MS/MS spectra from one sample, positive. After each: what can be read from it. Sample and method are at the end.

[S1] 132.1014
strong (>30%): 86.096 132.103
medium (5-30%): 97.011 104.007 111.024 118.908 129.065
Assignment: Neutral losses: CH2O2 to 86.096. Ranked ion formulas (unconfirmed): C6H14NO2+, score 0.13. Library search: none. tR 407 s.

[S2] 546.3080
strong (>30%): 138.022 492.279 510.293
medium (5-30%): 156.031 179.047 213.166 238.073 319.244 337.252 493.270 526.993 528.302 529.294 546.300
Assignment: Likely formula C27H47NO8S ([M+H]+, ion C27H48NO8S+). tR 350 s.
Structure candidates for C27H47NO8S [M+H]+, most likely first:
  CC(CCC(=O)NC(CO)CS(=O)(=O)O)C1CCC2C3C(O)CC4CC(O)CCC4(C)C3CC(O)C12C: 42%
  other: 58%
Peak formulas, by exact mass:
  138.022 = C3H8NO3S+
  213.166 = C13H25S+
  238.073 = C8H16NO5S+
  337.252 = C24H33O+
  492.279 = C27H42NO5S+ (loss of 3 H2O)
  528.302 = C27H46NO7S+ (loss of H2O)

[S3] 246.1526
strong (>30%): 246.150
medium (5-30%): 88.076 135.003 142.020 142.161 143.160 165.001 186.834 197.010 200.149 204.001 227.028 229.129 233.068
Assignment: Ion formula C12H24NO2S+; adduct and structure open. This scan alone may not settle the call. tR 367 s.

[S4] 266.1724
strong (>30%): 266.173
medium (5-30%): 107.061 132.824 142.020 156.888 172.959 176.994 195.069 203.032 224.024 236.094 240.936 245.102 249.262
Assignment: Ion formula C13H25NNaO3+; adduct and structure open. Another ion of the same compound would help confirm this. tR 361 s.

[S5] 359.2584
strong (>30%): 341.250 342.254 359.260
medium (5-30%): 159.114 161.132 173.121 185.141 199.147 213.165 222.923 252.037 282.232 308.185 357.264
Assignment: Ion formula C23H35O3+; adduct and structure open. tR 384 s.

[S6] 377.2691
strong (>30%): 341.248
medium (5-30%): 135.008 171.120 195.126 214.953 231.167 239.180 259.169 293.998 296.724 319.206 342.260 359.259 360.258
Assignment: Likely formula C23H36O4 ([M+H]+, ion C23H37O4+). tR 383 s.
Peak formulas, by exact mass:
  259.169 = C17H23O2+
  341.248 = C23H33O2+ (loss of 2 H2O)
  359.259 = C23H35O3+ (loss of H2O)

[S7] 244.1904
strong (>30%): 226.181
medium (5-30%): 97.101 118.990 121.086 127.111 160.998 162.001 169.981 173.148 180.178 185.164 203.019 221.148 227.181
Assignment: Likely formula C13H25NO3 ([M+H]+, ion C13H26NO3+). tR 362 s.
Peak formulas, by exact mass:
  97.101 = C7H13+
  121.086 = C5H13O3+
  127.111 = C8H15O+
  226.181 = C13H24NO2+ (loss of H2O)

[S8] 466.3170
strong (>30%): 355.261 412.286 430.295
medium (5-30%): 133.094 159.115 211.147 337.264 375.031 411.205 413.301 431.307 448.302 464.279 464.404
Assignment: Tentative composition C26H44NO6+. tR 353 s.

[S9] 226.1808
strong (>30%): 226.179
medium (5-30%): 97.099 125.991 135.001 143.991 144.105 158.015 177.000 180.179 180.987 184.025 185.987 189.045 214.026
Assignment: Ion formula C13H24NO2+; adduct and structure open. This scan alone may not settle the call. tR 361 s.

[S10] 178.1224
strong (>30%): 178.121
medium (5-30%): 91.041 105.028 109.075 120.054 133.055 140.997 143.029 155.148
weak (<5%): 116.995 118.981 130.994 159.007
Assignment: Tentative composition C11H16NO+. This scan alone may not settle the call. tR 349 s.

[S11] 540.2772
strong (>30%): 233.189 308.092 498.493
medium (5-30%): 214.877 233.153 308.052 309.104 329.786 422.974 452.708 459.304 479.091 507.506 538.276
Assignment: Likely formula C26H41N3O7S ([M+H]+, ion C26H42N3O7S+). This scan alone may not settle the call. tR 379 s.
Peak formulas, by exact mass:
  233.153 = C15H21O2+
  233.189 = C16H25O+

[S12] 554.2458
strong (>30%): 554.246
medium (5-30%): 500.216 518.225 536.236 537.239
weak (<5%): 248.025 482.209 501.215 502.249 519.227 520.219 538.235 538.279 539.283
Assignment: Neutral losses: H2O to 536.236, 2 H2O to 518.225, 3 H2O to 500.216. No formula scored well. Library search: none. tR 359 s.

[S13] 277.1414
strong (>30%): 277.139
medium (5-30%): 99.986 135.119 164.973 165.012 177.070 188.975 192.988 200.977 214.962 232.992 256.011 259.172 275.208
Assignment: Tentative composition C14H22NaO4+. Another ion of the same compound would help confirm this. Some main peaks are unassigned, so the spectrum may be mixed. tR 394 s.

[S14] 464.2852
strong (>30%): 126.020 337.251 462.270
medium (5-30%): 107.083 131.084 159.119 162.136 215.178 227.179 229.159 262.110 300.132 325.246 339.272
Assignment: No formula scored well. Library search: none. tR 355 s.

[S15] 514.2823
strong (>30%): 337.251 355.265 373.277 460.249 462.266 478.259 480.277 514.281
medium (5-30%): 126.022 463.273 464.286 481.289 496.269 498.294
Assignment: Tentative composition C26H44NO7S+. tR 354 s.
Peak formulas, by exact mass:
  126.022 = C2H8NO3S+
  337.251 = C24H33O+
  355.265 = C21H39O2S+
  373.277 = C21H41O3S+
  460.249 = C26H38NO4S+ (loss of 3 H2O)
  478.259 = C26H40NO5S+ (loss of 2 H2O)
  496.269 = C26H42NO6S+ (loss of H2O)
  514.281 = C26H44NO7S+ (precursor)

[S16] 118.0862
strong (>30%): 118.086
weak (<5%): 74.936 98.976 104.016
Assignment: Ion formula C5H12NO2+; adduct and structure open. tR 369 s.

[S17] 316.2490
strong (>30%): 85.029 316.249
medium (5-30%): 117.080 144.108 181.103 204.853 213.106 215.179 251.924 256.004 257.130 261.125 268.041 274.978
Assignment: Tentative composition C17H34NO4+. This scan alone may not settle the call. tR 384 s.

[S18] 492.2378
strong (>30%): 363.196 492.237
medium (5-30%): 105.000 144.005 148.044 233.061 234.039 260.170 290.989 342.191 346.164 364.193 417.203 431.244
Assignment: Likely formula C21H37N3O8S ([M+H]+, ion C21H38N3O8S+). This scan alone may not settle the call. tR 366 s.
Peak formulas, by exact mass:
  105.000 = C3H5O2S+
  148.044 = C5H10NO2S+
  363.196 = C16H31N2O5S+
  417.203 = C19H33N2O6S+ (loss of C2H5NO2)

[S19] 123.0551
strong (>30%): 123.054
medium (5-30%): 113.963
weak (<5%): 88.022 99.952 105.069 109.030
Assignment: Tentative composition C6H7N2O+. This scan alone may not settle the call. tR 397 s.

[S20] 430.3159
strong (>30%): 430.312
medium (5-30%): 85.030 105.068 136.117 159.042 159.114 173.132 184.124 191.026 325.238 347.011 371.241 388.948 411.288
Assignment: Neutral losses: C3H9N to 371.241. No formula scored well. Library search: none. tR 404 s.

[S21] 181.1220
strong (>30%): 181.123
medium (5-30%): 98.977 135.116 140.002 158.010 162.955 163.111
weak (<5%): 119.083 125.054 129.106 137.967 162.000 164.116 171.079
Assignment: Likely formula C11H16O2 ([M+H]+, ion C11H17O2+). tR 365 s.

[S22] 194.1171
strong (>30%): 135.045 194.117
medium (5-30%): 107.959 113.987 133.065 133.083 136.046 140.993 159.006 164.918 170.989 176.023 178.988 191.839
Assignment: Tentative composition C11H16NO2+. tR 382 s.

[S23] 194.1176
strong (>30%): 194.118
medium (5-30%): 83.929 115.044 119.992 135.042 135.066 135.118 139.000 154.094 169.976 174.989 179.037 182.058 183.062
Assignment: Tentative composition C11H16NO2+. tR 347 s.

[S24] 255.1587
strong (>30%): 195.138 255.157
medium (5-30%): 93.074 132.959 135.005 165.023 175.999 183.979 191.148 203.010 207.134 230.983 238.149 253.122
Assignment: Tentative composition C14H23O4+. tR 393 s.
Peak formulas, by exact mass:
  195.138 = C12H19O2+ (loss of C2H4O2)
  255.157 = C14H23O4+ (precursor)

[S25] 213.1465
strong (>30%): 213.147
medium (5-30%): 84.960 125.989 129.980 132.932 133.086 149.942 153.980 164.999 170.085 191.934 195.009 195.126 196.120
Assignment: Tentative composition C12H21O3+. This spectrum alone may not be enough to confirm it. tR 345 s.

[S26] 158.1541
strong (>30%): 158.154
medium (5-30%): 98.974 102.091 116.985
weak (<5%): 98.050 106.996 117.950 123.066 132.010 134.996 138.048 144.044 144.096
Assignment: Tentative composition C9H20NO+. tR 380 s.

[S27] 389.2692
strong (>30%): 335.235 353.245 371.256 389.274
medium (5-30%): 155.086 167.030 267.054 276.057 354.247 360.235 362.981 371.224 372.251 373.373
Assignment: Neutral losses: H2O to 371.256. No formula scored well. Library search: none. tR 385 s.

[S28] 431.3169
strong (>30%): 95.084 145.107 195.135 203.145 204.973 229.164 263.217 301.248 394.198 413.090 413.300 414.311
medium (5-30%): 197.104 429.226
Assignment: Tentative composition C27H43O4+. Some main peaks are unassigned, so the spectrum may be mixed. tR 354 s.

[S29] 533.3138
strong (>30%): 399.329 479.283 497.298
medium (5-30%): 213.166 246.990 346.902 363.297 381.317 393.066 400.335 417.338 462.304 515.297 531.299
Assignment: Likely formula C27H48O8S ([M+H]+, ion C27H49O8S+). tR 401 s.

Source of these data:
Instrument: maXis
Sample: run type: pooled QC
Study: CalTech murine model autism study
